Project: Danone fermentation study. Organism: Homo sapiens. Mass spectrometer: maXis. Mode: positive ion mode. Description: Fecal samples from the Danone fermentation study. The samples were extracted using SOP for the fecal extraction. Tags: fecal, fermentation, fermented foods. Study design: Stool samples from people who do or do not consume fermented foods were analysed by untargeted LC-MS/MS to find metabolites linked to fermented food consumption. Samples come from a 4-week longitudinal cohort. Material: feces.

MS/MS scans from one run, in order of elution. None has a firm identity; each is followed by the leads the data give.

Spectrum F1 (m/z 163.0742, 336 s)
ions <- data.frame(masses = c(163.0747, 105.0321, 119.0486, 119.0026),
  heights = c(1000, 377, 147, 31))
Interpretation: Ion formula probably C10H11O2+. This scan alone may not settle the call.

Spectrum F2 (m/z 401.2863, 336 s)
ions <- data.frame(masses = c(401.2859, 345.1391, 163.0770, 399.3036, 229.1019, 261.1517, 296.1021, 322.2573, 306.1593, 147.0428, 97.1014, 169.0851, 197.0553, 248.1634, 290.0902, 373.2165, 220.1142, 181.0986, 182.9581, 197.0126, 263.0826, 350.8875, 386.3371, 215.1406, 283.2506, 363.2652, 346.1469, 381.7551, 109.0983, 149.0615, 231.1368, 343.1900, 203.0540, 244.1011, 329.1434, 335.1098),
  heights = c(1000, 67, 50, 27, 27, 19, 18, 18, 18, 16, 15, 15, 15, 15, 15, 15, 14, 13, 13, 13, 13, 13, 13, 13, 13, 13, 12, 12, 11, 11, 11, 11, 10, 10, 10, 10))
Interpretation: Ion formula probably C20H42NaO6+. Another ion of the same compound would help confirm this.

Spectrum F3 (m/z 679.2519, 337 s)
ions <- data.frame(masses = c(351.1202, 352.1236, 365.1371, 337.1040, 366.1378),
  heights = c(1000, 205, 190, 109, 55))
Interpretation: Ion formula probably C38H40NaO10+.
Peak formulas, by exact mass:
- m/z 337.1040 C18H18NaO5+
- m/z 365.1371 C22H21O5+

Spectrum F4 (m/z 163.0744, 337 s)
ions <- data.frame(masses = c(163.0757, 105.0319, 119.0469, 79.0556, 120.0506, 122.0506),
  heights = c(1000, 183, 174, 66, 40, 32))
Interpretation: Composition C10H11O2+; not identified further. This scan alone may not settle the call.

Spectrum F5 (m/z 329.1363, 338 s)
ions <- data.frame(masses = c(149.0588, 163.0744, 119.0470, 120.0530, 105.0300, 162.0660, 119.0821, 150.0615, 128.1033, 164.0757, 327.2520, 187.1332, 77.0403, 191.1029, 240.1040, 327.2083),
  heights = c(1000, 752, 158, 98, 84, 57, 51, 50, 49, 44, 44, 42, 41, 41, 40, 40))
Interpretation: Ion formula probably C19H21O5+. This scan alone may not settle the call.
Peak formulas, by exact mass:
- m/z 149.0588 C9H9O2+
- m/z 163.0744 C10H11O2+

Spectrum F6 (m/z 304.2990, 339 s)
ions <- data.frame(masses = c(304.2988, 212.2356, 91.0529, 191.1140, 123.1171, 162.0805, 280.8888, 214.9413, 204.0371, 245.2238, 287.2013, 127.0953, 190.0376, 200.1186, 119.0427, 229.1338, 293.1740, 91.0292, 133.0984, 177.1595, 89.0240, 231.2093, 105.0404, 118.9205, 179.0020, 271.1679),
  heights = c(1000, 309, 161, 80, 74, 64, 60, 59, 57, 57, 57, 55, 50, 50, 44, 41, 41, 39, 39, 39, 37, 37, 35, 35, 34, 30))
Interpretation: Tentatively Benzododecinium, CCCCCCCCCCCC[N+](C)(C)Cc1ccccc1 or a related isomer (C21H38N, [M]+).

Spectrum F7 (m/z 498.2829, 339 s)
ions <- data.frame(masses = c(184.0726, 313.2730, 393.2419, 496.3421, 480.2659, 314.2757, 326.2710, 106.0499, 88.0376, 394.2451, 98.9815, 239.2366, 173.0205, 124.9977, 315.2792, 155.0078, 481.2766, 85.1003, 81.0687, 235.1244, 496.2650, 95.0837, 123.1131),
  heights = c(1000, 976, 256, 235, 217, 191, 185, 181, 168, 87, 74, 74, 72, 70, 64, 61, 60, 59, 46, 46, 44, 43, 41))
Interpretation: Tentatively the lipid LPS 16:0 (C22H44NO9P, [M+H]+).
Peak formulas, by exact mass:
- m/z 81.0687 C6H9+
- m/z 85.1003 C6H13+
- m/z 106.0499 C3H8NO3+
- m/z 173.0205 C3H10O6P+
- m/z 184.0726 C5H15NO4P+
- m/z 239.2366 C16H31O+
- m/z 313.2730 C19H37O3+

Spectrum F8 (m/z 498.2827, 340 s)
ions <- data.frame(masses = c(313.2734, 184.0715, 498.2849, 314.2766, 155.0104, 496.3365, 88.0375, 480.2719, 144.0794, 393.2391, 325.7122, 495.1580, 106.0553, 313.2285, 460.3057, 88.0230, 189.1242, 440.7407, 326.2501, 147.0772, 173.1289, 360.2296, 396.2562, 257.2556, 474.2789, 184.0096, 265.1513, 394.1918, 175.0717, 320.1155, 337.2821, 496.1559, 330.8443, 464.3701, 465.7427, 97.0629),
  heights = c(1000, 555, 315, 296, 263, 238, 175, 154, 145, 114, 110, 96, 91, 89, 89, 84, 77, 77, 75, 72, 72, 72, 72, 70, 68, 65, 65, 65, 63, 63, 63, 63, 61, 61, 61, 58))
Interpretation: Probably LPS 16:0, C22H44NO9P, as [M+H]+.
Peak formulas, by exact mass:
- m/z 144.0794 C10H10N+
- m/z 155.0104 C3H8O5P+
- m/z 184.0715 C9H12O4+•
- m/z 313.2734 C19H37O3+
- m/z 360.2296 C18H35NO4P+
- m/z 393.2391 C19H38O6P+
- m/z 480.2719 C22H43NO8P+
- m/z 498.2849 C22H45NO9P+ precursor

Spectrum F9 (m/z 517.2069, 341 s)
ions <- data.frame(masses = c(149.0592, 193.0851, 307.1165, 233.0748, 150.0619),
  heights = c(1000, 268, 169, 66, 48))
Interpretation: Ion formula probably C27H33O10+. This scan alone may not settle the call.
Peak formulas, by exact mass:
- m/z 149.0592 C9H9O2+
- m/z 193.0851 C11H13O3+
- m/z 307.1165 C16H19O6+

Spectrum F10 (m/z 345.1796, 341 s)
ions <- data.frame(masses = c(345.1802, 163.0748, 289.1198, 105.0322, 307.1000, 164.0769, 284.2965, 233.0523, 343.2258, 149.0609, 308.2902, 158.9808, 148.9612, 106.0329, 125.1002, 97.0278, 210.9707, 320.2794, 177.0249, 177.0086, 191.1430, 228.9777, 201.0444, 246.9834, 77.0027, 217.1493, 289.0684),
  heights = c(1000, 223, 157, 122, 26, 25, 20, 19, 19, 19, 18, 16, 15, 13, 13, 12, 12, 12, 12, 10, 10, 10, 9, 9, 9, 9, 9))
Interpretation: C19H25N2O4+; most likely C19H24N2O4 as [M+H]+. No structure assigned. This scan alone may not settle the call.
Peak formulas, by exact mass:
- m/z 97.0278 C5H5O2+
- m/z 105.0322 C7H5O+
- m/z 163.0748 C10H11O2+
- m/z 191.1430 C13H19O+
- m/z 345.1802 C19H25N2O4+ precursor

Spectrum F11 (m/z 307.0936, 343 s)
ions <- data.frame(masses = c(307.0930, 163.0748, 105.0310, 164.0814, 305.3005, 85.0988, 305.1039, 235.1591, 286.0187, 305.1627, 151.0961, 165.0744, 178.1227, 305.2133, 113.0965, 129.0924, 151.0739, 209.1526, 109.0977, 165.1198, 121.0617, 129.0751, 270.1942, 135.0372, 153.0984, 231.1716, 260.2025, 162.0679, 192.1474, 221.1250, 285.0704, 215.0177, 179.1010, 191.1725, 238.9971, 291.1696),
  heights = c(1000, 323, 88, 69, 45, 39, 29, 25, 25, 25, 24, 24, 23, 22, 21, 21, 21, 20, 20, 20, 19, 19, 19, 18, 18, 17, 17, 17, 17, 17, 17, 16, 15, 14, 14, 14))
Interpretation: Ion formula probably C17H16NaO4+.
Peak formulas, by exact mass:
- m/z 105.0310 C5H6NaO+
- m/z 121.0617 C6H10NaO+
- m/z 151.0739 C9H11O2+
- m/z 163.0748 C10H11O2+
- m/z 307.0930 C17H16NaO4+ precursor
Structure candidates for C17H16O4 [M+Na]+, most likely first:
- CC(COC(=O)c1ccccc1)OC(=O)c1ccccc1, p=0.33
- 3-benzoyloxypropyl benzoate, O=C(OCCCOC(=O)c1ccccc1)c1ccccc1, p=0.10
- something else, p=0.57

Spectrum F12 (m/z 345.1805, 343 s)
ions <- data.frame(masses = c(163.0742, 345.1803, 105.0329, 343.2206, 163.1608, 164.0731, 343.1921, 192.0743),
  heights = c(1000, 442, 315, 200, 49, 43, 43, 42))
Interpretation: Ion formula probably C19H25N2O4+. This scan alone may not settle the call.
Peak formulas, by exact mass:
- m/z 105.0329 C7H5O+
- m/z 163.0742 C10H11O2+
- m/z 345.1803 C19H25N2O4+ precursor

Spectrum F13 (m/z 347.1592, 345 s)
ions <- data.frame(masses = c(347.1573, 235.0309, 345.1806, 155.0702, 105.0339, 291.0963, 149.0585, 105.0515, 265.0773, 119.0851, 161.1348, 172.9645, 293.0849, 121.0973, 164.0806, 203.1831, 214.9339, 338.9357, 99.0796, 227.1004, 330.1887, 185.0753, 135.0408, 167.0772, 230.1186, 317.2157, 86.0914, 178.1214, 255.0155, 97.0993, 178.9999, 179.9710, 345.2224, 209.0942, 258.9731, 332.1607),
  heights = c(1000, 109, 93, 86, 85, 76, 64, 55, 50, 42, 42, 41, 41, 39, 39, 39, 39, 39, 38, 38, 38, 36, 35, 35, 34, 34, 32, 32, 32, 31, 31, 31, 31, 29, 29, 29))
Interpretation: Ion formula probably C14H29NaO6P+. This scan alone may not settle the call.

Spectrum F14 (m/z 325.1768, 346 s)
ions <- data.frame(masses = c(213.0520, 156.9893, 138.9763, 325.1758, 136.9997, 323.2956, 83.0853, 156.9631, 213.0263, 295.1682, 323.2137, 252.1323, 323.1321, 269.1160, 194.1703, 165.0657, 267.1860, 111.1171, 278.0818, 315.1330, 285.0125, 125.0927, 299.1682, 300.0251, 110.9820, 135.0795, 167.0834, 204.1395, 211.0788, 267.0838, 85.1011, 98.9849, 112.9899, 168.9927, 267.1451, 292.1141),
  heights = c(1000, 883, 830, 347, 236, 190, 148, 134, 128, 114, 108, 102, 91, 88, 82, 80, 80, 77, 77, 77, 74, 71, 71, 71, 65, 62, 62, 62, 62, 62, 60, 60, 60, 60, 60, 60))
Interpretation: Ion formula probably C14H30O6P+. This scan alone may not settle the call.
Peak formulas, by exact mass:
- m/z 83.0853 C6H11+
- m/z 85.1011 C6H13+
- m/z 111.1171 C8H15+
- m/z 135.0795 C9H11O+
- m/z 136.9997 C3H6O4P+
- m/z 156.9893 C2H6O6P+
- m/z 167.0834 C6H16O3P+
- m/z 213.0520 C6H14O6P+
- m/z 325.1758 C14H30O6P+ precursor

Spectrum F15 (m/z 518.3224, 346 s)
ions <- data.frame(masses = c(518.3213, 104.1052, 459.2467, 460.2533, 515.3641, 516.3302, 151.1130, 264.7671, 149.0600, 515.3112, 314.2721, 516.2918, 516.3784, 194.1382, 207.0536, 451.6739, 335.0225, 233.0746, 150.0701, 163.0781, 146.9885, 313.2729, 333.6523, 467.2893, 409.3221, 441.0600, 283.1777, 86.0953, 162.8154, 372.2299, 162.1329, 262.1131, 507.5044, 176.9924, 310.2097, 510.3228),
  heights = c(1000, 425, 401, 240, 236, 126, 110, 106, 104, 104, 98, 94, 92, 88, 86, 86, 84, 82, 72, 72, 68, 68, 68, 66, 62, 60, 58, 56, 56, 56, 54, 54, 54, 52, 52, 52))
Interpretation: Ion formula probably C24H50NNaO7P+.

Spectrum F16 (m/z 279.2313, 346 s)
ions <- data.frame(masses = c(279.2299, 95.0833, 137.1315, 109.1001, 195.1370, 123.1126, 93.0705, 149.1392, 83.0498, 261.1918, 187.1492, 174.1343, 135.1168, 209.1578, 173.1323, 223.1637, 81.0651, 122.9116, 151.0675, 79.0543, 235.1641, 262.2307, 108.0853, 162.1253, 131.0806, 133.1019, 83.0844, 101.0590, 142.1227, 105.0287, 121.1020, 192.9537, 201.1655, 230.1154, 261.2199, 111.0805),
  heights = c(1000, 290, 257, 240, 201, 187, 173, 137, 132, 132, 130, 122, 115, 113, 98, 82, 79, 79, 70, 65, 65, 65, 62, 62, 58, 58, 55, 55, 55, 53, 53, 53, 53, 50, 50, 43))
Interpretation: Composition C18H31O2+; not identified further.
